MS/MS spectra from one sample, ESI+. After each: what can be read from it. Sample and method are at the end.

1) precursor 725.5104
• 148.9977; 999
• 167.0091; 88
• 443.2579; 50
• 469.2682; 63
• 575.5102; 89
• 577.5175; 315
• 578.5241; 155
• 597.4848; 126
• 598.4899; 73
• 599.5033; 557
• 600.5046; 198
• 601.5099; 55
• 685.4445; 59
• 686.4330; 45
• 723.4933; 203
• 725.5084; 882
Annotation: Likely formula C39H75O8P ([M+Na]+, ion C39H75NaO8P+). Class: Glycerophospholipids. Elutes at 742 s.
Ranked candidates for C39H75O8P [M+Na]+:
- 1-palmitoyl-2-oleoyl-glycero-3-phosphoethanol, CCCCCCCCC=CCCCCCCCC(=O)OC(COC(=O)CCCCCCCCCCCCCCC)COP(=O)(O)OCC 0.30
- CCCCCCCCC=CCCCCCCCC(=O)OCC(COP(=O)(O)OCC)OC(=O)CCCCCCCCCCCCCCC 0.11
- something else 0.59

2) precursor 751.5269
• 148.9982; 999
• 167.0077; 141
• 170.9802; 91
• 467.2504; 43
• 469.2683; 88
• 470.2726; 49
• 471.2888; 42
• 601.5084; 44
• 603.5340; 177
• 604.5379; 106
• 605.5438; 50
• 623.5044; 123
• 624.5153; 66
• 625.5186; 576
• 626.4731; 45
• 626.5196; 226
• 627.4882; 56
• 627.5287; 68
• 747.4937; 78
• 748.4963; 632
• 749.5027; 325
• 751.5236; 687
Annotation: Likely formula C41H77O8P ([M+Na]+, ion C41H77NaO8P+). Class: Glycerophospholipids. Elutes at 703 s.
Ranked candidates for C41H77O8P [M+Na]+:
- CCCCCCCCC=CCCCCCCCC(=O)OCC(COP(=O)(O)OCC)OC(=O)CCCCCCCC=CCCCCCCCC 0.30
- CCCCCCCCC=CCCCCCCCC(=O)OCC(COP(=O)(OC)OC)OC(=O)CCCCCCCC=CCCCCCCCC 0.07
- something else 0.63

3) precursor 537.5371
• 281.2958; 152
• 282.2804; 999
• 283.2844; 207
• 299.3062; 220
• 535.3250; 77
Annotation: [M+H]+ of C34H68N2O2; a weak lead is N-[2-(hexadecanoylamino)ethyl]hexadecanamide, CCCCCCCCCCCCCCCC(=O)NCCNC(=O)CCCCCCCCCCCCCCC or something close to it. Elutes at 719 s.
Ranked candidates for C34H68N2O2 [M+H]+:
- N-[2-(hexadecanoylamino)ethyl]hexadecanamide, CCCCCCCCCCCCCCCC(=O)NCCNC(=O)CCCCCCCCCCCCCCC 0.68
- something else 0.32

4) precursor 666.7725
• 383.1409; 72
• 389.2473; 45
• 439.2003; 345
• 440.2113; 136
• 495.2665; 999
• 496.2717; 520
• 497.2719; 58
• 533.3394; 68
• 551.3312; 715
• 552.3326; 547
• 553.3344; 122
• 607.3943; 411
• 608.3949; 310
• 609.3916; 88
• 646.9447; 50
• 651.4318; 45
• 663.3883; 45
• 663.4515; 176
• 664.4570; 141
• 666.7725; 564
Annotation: Likely inorganic or metal-containing ion. This scan alone may not settle the call. Elutes at 710 s.

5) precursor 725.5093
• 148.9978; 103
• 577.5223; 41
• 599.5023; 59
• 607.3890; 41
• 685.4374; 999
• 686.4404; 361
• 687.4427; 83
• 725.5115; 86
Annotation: Ion formula probably C39H75NaO8P+. Much of the strong signal is not assigned to this ion. Elutes at 711 s.

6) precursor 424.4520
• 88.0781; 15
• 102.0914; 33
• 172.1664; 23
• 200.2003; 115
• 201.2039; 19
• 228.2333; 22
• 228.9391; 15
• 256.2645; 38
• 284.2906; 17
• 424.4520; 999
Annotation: Ion formula C28H58NO+; adduct and structure open. This scan alone may not settle the call. Elutes at 686 s.

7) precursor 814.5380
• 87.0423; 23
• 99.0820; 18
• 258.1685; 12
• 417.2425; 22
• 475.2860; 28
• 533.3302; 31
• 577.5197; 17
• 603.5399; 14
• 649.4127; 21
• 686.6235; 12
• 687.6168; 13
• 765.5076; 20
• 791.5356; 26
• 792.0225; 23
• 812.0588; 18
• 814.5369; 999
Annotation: Ion formula C47H77NO8P+; adduct and structure open. This scan alone may not settle the call. Elutes at 639 s.

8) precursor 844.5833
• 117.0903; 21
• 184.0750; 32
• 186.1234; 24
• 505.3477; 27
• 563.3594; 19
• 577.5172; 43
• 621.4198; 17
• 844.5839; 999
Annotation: Ion formula probably C47H84NNaO8P+. Another ion of the same compound would help confirm this. Elutes at 635 s.

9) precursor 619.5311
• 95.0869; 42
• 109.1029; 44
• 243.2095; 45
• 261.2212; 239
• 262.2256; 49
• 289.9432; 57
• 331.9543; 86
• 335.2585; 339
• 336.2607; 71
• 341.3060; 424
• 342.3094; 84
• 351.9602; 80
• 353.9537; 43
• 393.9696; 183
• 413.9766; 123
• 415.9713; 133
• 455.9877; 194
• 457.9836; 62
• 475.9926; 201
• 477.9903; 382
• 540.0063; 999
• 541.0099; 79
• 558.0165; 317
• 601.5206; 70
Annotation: Ion formula C39H71O5+; adduct and structure open. Much of the strong signal is not assigned to this ion. Elutes at 645 s.

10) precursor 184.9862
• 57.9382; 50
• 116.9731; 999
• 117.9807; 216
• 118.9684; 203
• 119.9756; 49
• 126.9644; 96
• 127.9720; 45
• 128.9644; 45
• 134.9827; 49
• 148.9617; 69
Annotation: Likely inorganic or metal-containing ion. Elutes at 690 s.

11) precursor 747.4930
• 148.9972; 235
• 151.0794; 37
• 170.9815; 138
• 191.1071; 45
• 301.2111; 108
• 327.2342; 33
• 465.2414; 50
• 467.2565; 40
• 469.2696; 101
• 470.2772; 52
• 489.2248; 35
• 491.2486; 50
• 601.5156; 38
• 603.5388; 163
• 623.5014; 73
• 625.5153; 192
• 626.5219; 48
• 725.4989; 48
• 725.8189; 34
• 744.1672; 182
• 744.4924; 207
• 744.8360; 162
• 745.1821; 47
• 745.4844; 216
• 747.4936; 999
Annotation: Ion formula probably C41H73NaO8P+. This scan alone may not settle the call. Elutes at 772 s.

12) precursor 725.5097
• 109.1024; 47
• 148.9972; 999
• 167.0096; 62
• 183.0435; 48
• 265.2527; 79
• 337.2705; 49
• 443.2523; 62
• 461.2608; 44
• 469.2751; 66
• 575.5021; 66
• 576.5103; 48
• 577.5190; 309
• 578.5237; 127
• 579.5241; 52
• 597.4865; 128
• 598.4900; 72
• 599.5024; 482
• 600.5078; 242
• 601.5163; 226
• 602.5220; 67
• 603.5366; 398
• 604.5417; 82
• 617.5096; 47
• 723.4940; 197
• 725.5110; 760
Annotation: Likely formula C39H75O8P ([M+Na]+, ion C39H75NaO8P+). Class: Glycerophospholipids. Elutes at 651 s.
Ranked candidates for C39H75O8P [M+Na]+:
- 1-palmitoyl-2-oleoyl-glycero-3-phosphoethanol, CCCCCCCCC=CCCCCCCCC(=O)OC(COC(=O)CCCCCCCCCCCCCCC)COP(=O)(O)OCC 0.30
- CCCCCCCCC=CCCCCCCCC(=O)OCC(COP(=O)(O)OCC)OC(=O)CCCCCCCCCCCCCCC 0.11
- something else 0.59

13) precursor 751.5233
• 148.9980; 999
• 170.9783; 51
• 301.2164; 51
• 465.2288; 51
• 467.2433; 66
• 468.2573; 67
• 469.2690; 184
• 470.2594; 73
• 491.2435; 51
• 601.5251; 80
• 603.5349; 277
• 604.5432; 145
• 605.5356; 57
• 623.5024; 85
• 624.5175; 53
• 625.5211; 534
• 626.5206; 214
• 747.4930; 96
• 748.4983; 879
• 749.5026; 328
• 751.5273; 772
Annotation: Likely formula C41H77O8P ([M+Na]+, ion C41H77NaO8P+). Elutes at 731 s.

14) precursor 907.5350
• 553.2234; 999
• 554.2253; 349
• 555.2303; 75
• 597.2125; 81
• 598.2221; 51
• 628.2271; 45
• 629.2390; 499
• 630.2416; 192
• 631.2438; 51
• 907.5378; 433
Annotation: Ion formula probably C55H72N4NaO6+. Elutes at 779 s.
Ranked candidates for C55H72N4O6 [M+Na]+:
- Pheophytin-b, C=Cc1c(C)c2cc3nc(c4c5[nH]c(cc6nc(cc1[nH]2)C(C=O)=C6CC)c(C)c5C(=O)C4C(=O)OC)C(CCC(=O)OCC=C(C)CCCC(C)CCCC(C)CCCC(C)C)C3C 0.13
- something else 0.87

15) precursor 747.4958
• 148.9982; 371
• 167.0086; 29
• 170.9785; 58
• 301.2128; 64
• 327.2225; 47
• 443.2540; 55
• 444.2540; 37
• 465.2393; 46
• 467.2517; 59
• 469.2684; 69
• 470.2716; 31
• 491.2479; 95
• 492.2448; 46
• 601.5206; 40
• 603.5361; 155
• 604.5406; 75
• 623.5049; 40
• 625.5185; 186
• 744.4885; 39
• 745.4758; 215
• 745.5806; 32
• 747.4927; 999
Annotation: [M+Na]+ of C41H73O8P; probably CCCCCC=CCC=CCCCCCCCC(=O)OCC(COP(=O)(O)OCC)OC(=O)CCCCCCCC=CCC=CCCCCC or a near isomer. Class: Glycerophospholipids. This scan alone may not settle the call. Elutes at 706 s.
Ranked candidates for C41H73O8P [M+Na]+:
- CCCCCC=CCC=CCCCCCCCC(=O)OCC(COP(=O)(O)OCC)OC(=O)CCCCCCCC=CCC=CCCCCC 0.13
- CCCC=CCC=CCCCCCCCC(=O)OCC(COP(=O)(O)OCC)OC(=O)CCCCCCCCCC=CCC=CCCCCC 0.06
- CCCCC=CCC=CCCCCCCCC(=O)OCC(COP(=O)(O)OCC)OC(=O)CCCCCCCC=CCC=CCCCCCC 0.03
- something else 0.78

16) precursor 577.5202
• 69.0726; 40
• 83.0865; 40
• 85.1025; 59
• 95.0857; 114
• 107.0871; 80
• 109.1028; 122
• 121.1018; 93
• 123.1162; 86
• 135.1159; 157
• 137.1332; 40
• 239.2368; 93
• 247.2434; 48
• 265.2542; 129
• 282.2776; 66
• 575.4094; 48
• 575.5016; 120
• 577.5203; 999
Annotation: Ion formula C37H69O4+; adduct and structure open. This scan alone may not settle the call. Elutes at 653 s.

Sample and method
Source given for the study: food metagenome
Acquired on: maXis
Preparation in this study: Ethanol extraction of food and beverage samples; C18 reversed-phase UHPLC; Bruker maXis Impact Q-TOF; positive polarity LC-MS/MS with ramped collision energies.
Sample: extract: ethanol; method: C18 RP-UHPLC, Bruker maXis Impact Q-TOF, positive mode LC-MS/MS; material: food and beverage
Data set: Global Foodomics dataset 3500
